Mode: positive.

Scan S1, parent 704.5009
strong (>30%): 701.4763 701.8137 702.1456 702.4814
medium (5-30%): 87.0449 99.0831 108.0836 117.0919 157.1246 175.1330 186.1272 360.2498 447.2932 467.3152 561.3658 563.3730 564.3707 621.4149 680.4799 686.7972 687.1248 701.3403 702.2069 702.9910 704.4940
Low-mass fragments fit 117.0919 C6H13O2+, 87.0449 C4H7O2+. Formula: undetermined. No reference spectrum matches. tR 595 s.
